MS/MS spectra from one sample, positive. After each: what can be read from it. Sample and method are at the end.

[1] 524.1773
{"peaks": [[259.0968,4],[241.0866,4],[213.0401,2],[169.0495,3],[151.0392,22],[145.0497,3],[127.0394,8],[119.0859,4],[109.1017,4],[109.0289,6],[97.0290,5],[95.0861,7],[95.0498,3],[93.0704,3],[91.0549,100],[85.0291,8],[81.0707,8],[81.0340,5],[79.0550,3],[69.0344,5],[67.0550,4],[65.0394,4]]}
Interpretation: Ion formula probably C24H30NO12+. (p = 0.51). CE 27.5.
Peak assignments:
- 241.0866 C15H13O3+
- 151.0392 C8H7O3+
- 127.0394 C6H7O3+
- 119.0859 C9H11+
- 109.0289 C6H5O2+
- 97.0290 C5H5O2+
- 95.0861 C7H11+
- 91.0549 C7H7+
- 85.0291 C4H5O2+
- 81.0707 C6H9+
- 81.0340 C5H5O+
- 69.0344 C4H5O+
- 67.0550 C5H7+
- 65.0394 C5H5+

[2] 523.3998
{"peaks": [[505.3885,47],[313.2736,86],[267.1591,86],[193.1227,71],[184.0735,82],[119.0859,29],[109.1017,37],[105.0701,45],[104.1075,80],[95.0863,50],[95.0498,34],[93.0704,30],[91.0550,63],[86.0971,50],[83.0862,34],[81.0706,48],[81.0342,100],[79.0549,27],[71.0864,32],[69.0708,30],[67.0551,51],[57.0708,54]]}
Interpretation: Neutral losses: H2O to 505.3885. By mass alone: 119.0859 C9H11+, 109.1017 C8H13+, 105.0701 C8H9+, 104.1075 C5H14NO+, 93.0704 C7H9+. No confident formula. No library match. CE 27.5.

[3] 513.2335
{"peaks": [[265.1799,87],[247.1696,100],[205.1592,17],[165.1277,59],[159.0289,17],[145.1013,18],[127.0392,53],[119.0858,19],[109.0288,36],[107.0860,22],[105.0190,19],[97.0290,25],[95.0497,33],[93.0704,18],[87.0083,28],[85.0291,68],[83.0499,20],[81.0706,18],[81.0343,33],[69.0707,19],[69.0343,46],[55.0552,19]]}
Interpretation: Ion formula probably C25H37O11+. (p = 0.57). CE 27.5.
Peak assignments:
- 265.1799 C16H25O3+
- 247.1696 C16H23O2+
- 205.1592 C14H21O+
- 165.1277 C11H17O+
- 159.0289 C6H7O5+
- 145.1013 C11H13+
- 127.0392 C6H7O3+
- 119.0858 C9H11+
- 109.0288 C6H5O2+
- 107.0860 C8H11+
- 105.0190 C3H5O4+
- 97.0290 C5H5O2+
- 95.0497 C6H7O+
- 93.0704 C7H9+
- 87.0083 C3H3O3+
- 85.0291 C4H5O2+
- 83.0499 C5H7O+
- 81.0706 C6H9+
- 81.0343 C5H5O+
- 69.0707 C5H9+
- 69.0343 C4H5O+
- 55.0552 C4H7+

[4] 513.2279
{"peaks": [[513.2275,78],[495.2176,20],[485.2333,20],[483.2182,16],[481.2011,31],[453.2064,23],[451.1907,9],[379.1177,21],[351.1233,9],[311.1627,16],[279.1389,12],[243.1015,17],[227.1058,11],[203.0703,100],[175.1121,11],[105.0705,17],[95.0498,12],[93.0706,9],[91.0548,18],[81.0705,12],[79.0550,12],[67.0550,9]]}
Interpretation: Ion formula probably C32H33O6+. (p = 0.57). CE 27.5.
Peak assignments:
- 513.2275 precursor
- 495.2176 C32H31O5+ (H2O lost)
- 485.2333 C31H33O5+ (CO lost)
- 483.2182 C31H31O5+ (CH2O lost)
- 481.2011 C31H29O5+ (CH4O lost)
- 453.2064 C30H29O4+ (C2H4O2 lost)
- 451.1907 C30H27O4+ (C2H6O2 lost)
- 379.1177 C22H19O6+
- 351.1233 C21H19O5+
- 279.1389 C19H19O2+
- 243.1015 C15H15O3+
- 203.0703 C12H11O3+
- 175.1121 C12H15O+
- 105.0705 C8H9+
- 95.0498 C6H7O+
- 93.0706 C7H9+
- 91.0548 C7H7+
- 81.0705 C6H9+
- 79.0550 C6H7+
- 67.0550 C5H7+

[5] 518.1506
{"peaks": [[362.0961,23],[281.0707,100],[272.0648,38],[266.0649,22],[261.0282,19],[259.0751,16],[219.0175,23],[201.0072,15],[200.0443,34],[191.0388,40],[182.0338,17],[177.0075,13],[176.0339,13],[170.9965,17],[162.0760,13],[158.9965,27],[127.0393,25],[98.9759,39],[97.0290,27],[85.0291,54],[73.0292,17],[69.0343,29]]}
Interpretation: By mass alone: 162.0760 C6H12NO4+, 127.0393 C6H7O3+. No confident formula. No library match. CE 27.5.

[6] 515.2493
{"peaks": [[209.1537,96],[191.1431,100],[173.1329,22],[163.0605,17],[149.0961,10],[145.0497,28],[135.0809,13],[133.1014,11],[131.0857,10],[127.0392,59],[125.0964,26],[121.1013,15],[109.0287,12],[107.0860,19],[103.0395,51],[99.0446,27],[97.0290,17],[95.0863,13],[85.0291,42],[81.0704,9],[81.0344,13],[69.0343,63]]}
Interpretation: Ion C25H39O11+, likely [M+H]+ of C25H38O11; structure open. (p = 0.89). CE 27.5.
Peak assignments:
- 209.1537 C13H21O2+
- 191.1431 C13H19O+
- 173.1329 C13H17+
- 163.0605 C6H11O5+
- 149.0961 C10H13O+
- 145.0497 C6H9O4+
- 135.0809 C9H11O+
- 133.1014 C10H13+
- 131.0857 C10H11+
- 127.0392 C6H7O3+
- 125.0964 C8H13O+
- 121.1013 C9H13+
- 109.0287 C6H5O2+
- 107.0860 C8H11+
- 103.0395 C4H7O3+
- 99.0446 C5H7O2+
- 97.0290 C5H5O2+
- 95.0863 C7H11+
- 85.0291 C4H5O2+
- 81.0704 C6H9+
- 81.0344 C5H5O+
- 69.0343 C4H5O+
Possible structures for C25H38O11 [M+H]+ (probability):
- 11% CC1=CC(=O)CC(C)(C)C1C=CC(C)OC1OC(CO)C(O)C(OC(=O)CC(C)(O)CC(=O)O)C1O (in silico)
- 4% CC1=CC(=O)CC(C)(C)C1C=CC(C)OC1OC(COC(=O)CC(C)(O)CC(=O)O)C(O)C(O)C1O (in silico)
- 85% none of these

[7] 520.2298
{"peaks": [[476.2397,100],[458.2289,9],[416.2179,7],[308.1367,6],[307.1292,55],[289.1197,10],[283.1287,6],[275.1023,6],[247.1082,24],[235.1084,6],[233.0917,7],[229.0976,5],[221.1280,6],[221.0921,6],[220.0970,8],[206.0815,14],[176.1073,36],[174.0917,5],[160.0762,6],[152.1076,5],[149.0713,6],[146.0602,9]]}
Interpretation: Neutral losses: CO2 to 476.2397. By mass alone: 152.1076 C9H14NO+. No confident formula. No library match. CE 27.5.

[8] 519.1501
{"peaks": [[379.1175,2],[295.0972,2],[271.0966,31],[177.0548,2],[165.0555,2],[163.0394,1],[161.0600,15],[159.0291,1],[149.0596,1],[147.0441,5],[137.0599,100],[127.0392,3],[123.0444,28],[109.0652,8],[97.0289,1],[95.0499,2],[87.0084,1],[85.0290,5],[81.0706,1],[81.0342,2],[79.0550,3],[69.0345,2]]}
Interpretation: Tentatively 6'-Malonyl-3-Glu Medicarpin (NMR), COc1ccc2c(c1)OC1c3ccc(OC4OC(COC(=O)CC(=O)O)C(O)C(O)C4O)cc3OCC21 or a related isomer (C25H26O12, [M+H]+). Likely class: Isoflavonoids. (p = 0.60). CE 27.5.
Peak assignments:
- 271.0966 C16H15O4+
- 161.0600 C10H9O2+
- 147.0441 C9H7O2+
- 137.0599 C8H9O2+
- 123.0444 C7H7O2+
- 109.0652 C7H9O+
- 85.0290 C4H5O2+
Possible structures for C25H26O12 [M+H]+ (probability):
- 60% 6'-Malonyl-3-Glu Medicarpin (NMR), COc1ccc2c(c1)OC1c3ccc(OC4OC(COC(=O)CC(=O)O)C(O)C(O)C4O)cc3OCC21
- 6% COc1ccc2c(c1)OCC1c3ccc(OC4OC(COC(=O)CC(=O)O)C(O)C(O)C4O)cc3OC21 (in silico)
- 34% none of these

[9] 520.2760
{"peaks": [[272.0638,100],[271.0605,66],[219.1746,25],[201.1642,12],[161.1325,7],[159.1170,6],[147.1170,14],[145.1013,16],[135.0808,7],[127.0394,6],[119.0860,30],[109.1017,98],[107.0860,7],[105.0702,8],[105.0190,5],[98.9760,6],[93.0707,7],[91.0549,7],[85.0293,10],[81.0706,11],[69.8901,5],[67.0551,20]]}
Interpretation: Ion C24H42NO11+, likely [M+NH4]+ of C24H38O11; structure open. (p = 0.97). CE 27.5.
Peak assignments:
- 271.0605 C15H11O5+
- 219.1746 C15H23O+
- 201.1642 C15H21+
- 161.1325 C12H17+
- 159.1170 C12H15+
- 147.1170 C11H15+
- 145.1013 C11H13+
- 135.0808 C9H11O+
- 127.0394 C6H7O3+
- 119.0860 C9H11+
- 109.1017 C8H13+
- 107.0860 C8H11+
- 105.0702 C8H9+
- 105.0190 C3H5O4+
- 93.0707 C7H9+
- 91.0549 C7H7+
- 85.0293 C4H5O2+
- 81.0706 C6H9+
- 67.0551 C5H7+

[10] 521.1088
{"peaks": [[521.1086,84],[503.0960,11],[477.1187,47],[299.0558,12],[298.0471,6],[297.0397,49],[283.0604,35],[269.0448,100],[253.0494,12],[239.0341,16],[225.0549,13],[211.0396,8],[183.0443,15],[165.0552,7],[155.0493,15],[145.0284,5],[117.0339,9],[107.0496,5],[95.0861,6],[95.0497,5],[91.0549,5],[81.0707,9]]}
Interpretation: Ion formula probably C27H21O11+. (p = 0.66). CE 27.5.
Peak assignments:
- 521.1086 precursor
- 477.1187 C26H21O9+ (CO2 lost)
- 299.0558 C16H11O6+
- 297.0397 C16H9O6+
- 283.0604 C16H11O5+
- 269.0448 C15H9O5+
- 253.0494 C15H9O4+
- 225.0549 C14H9O3+
- 211.0396 C13H7O3+
- 183.0443 C12H7O2+
- 165.0552 C9H9O3+
- 155.0493 C11H7O+
- 145.0284 C9H5O2+
- 117.0339 C8H5O+
- 107.0496 C7H7O+
- 95.0861 C7H11+
- 95.0497 C6H7O+
- 91.0549 C7H7+
- 81.0707 C6H9+

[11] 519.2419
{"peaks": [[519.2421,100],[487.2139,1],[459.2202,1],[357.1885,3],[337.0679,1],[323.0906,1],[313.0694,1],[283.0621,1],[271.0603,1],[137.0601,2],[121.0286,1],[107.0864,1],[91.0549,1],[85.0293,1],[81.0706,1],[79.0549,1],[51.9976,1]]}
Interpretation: Ion formula probably C22H40NaO12+. (p = 0.65). CE 27.5.
Peak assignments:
- 519.2421 precursor
- 459.2202 C20H36NaO10+ (C2H4O2 lost)
- 357.1885 C16H30NaO7+
- 271.0603 C15H11O5+
- 137.0601 C8H9O2+
- 121.0286 C7H5O2+
- 107.0864 C8H11+
- 91.0549 C7H7+
- 85.0293 C4H5O2+
- 81.0706 C6H9+
- 79.0549 C6H7+
Possible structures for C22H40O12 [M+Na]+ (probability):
- 16% CCCCCCCCCC(=O)OCC1OC(OC2(CO)OC(CO)C(O)C2O)C(O)C(O)C1O
- 5% CCCCCCCCCC(=O)OCC1OC(OC2OC(CO)C(O)C(O)C2O)C(O)C(O)C1O
- 79% none of these

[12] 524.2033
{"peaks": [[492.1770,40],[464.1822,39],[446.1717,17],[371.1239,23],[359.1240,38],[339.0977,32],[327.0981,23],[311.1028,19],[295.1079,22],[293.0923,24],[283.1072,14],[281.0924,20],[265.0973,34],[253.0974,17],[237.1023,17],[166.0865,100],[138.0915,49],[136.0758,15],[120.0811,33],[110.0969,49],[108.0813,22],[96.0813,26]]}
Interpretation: Ion C27H30N3O8+, likely [M+H]+ of C27H29N3O8; structure open. (p = 0.81). CE 27.5.
Peak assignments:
- 492.1770 C26H26N3O7+ (CH4O lost)
- 464.1822 C25H26N3O6+ (C2H4O2 lost)
- 446.1717 C25H24N3O5+ (C2H6O3 lost)
- 371.1239 C19H19N2O6+
- 359.1240 C18H19N2O6+
- 339.0977 C18H15N2O5+
- 327.0981 C17H15N2O5+
- 311.1028 C17H15N2O4+
- 295.1079 C17H15N2O3+
- 293.0923 C17H13N2O3+
- 283.1072 C16H15N2O3+
- 281.0924 C16H13N2O3+
- 265.0973 C16H13N2O2+
- 253.0974 C15H13N2O2+
- 237.1023 C15H13N2O+
- 166.0865 C9H12NO2+
- 138.0915 C8H12NO+
- 136.0758 C8H10NO+
- 120.0811 C8H10N+
- 110.0969 C7H12N+
- 108.0813 C7H10N+
- 96.0813 C6H10N+

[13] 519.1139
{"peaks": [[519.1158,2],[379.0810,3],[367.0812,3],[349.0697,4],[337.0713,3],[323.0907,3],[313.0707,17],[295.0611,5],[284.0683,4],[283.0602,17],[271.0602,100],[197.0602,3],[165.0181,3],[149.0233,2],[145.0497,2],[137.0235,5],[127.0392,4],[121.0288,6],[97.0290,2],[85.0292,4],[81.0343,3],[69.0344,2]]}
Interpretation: Tentatively Malonylgenistin, O=C(O)CC(=O)OCC1OC(Oc2cc(O)c3c(=O)c(-c4ccc(O)cc4)coc3c2)C(O)C(O)C1O or a related isomer (C24H22O13, [M+H]+). (p = 0.55). CE 27.5.
Peak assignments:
- 519.1158 precursor
- 313.0707 C17H13O6+
- 295.0611 C17H11O5+
- 283.0602 C16H11O5+
- 271.0602 C15H11O5+
- 137.0235 C7H5O3+
- 127.0392 C6H7O3+
- 121.0288 C7H5O2+
- 85.0292 C4H5O2+

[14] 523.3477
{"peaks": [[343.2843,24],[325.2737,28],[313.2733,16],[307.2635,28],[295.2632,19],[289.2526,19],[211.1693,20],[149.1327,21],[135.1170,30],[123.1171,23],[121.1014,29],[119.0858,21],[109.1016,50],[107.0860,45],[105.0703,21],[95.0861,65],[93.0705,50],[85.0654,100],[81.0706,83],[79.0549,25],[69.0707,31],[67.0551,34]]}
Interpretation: Neutral losses: C6H12O6 to 343.2843. By mass alone: 149.1327 C11H17+, 135.1170 C10H15+, 123.1171 C9H15+, 121.1014 C9H13+, 119.0858 C9H11+, 109.1016 C8H13+, 107.0860 C8H11+, 105.0703 C8H9+, 95.0861 C7H11+, 93.0705 C7H9+. No confident formula. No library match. CE 27.5.

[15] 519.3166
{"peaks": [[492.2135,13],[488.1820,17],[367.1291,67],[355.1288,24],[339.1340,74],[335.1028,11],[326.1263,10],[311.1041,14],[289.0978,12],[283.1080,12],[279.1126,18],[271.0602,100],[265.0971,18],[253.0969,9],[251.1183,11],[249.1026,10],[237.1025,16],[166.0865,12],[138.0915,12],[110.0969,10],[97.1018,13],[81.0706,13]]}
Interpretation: By mass alone: 166.0865 C9H12NO2+, 138.0915 C8H12NO+, 110.0969 C7H12N+, 97.1018 C7H13+. No confident formula. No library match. CE 27.5.

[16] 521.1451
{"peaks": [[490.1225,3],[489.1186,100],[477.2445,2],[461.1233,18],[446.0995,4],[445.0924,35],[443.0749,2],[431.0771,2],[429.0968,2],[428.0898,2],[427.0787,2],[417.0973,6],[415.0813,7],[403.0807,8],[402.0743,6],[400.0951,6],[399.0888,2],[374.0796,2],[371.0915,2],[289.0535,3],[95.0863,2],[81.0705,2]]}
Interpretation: Neutral losses: CH4O to 489.1186, C2H4O2 to 461.1233. Candidate ion formulas, none certain: C28H25O10+ 0.79. Top candidate: [M+H]+ of C28H24O10. If C28H25O10+: main product ions: 489.1186 C27H21O9+, 461.1233 C26H21O8+, 445.0924 C25H17O8+, 417.0973 C24H17O7+, 415.0813 C24H15O7+, 403.0807 C23H15O7+. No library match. CE 27.5.

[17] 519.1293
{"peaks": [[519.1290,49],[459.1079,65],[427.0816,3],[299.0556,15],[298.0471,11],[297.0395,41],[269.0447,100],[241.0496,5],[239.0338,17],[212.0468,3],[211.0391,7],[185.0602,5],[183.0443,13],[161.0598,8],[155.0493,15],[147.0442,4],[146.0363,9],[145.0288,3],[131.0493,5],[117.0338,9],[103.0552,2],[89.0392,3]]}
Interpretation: Ion formula probably C28H23O10+. (p = 0.86). CE 27.5.
Peak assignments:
- 519.1290 precursor
- 459.1079 C26H19O8+ (C2H4O2 lost)
- 299.0556 C16H11O6+
- 298.0471 C16H10O6+•
- 297.0395 C16H9O6+
- 269.0447 C15H9O5+
- 241.0496 C14H9O4+
- 211.0391 C13H7O3+
- 185.0602 C12H9O2+
- 183.0443 C12H7O2+
- 161.0598 C10H9O2+
- 155.0493 C11H7O+
- 147.0442 C9H7O2+
- 131.0493 C9H7O+
- 117.0338 C8H5O+

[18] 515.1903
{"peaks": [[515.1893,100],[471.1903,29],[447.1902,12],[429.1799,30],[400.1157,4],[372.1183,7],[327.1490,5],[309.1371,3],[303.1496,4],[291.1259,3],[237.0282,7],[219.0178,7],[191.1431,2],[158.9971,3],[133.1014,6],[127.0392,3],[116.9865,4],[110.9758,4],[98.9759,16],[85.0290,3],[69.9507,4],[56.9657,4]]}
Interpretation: By mass alone: 133.1014 C10H13+, 127.0392 C6H7O3+, 85.0290 C4H5O2+. No confident formula. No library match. CE 27.5.

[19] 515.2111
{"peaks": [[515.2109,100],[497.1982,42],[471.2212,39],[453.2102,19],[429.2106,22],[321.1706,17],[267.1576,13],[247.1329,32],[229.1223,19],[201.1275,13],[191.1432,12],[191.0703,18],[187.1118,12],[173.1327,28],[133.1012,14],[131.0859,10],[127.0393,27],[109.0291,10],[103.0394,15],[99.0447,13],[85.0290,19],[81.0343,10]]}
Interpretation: Neutral losses: CO2 to 471.2212, C3H2O3 to 429.2106. By mass alone: 173.1327 C13H17+, 133.1012 C10H13+, 131.0859 C10H11+, 127.0393 C6H7O3+, 103.0394 C4H7O3+, 99.0447 C5H7O2+. No confident formula. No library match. CE 27.5.

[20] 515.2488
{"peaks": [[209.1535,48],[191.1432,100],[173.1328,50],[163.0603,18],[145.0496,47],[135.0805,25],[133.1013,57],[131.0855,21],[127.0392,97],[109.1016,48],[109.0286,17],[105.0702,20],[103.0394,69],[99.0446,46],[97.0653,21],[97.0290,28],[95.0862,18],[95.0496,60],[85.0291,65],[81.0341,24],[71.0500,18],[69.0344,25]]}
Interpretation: Neutral losses: C12H20O10 to 191.1432. By mass alone: 173.1328 C13H17+, 163.0603 C6H11O5+, 145.0496 C6H9O4+, 135.0805 C9H11O+, 133.1013 C10H13+, 131.0855 C10H11+, 127.0392 C6H7O3+, 109.1016 C8H13+, 109.0286 C6H5O2+, 105.0702 C8H9+, 103.0394 C4H7O3+, 99.0446 C5H7O2+, 97.0653 C6H9O+, 97.0290 C5H5O2+, 95.0496 C6H7O+. No confident formula. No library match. CE 27.5.

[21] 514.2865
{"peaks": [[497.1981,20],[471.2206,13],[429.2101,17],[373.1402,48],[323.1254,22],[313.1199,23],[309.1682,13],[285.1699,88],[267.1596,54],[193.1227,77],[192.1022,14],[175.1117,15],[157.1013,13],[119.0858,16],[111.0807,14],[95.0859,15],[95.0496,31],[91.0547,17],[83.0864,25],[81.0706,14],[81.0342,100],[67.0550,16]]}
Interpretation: Ion C22H44NO12+, likely [M+NH4]+ of C22H40O12; structure open. (p = 0.79). CE 27.5.
Peak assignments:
- 267.1596 C15H23O4+
- 193.1227 C12H17O2+
- 192.1022 C11H14NO2+
- 175.1117 C12H15O+
- 157.1013 C12H13+
- 119.0858 C9H11+
- 111.0807 C7H11O+
- 95.0859 C7H11+
- 95.0496 C6H7O+
- 91.0547 C7H7+
- 83.0864 C6H11+
- 81.0706 C6H9+
- 81.0342 C5H5O+
- 67.0550 C5H7+

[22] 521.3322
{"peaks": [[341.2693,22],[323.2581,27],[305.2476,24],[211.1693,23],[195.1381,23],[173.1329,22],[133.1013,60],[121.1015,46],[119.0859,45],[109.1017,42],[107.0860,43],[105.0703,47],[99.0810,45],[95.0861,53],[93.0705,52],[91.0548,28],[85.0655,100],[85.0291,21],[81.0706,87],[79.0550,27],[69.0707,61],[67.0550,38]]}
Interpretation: Ion C26H49O10+, likely [M+H]+ of C26H48O10; structure open. (p = 0.73). CE 27.5.
Peak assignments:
- 341.2693 C20H37O4+
- 323.2581 C20H35O3+
- 211.1693 C13H23O2+
- 195.1381 C12H19O2+
- 173.1329 C13H17+
- 133.1013 C10H13+
- 121.1015 C9H13+
- 119.0859 C9H11+
- 109.1017 C8H13+
- 107.0860 C8H11+
- 105.0703 C8H9+
- 99.0810 C6H11O+
- 95.0861 C7H11+
- 93.0705 C7H9+
- 91.0548 C7H7+
- 85.0655 C5H9O+
- 85.0291 C4H5O2+
- 81.0706 C6H9+
- 79.0550 C6H7+
- 69.0707 C5H9+
- 67.0550 C5H7+

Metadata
Organism listed for the study: Amorpha fruticosa
Mass spectrometer: Q Exactive
Project: Reference metabolome of Amorpha fruticosa, several tissues, redundant spectra removed
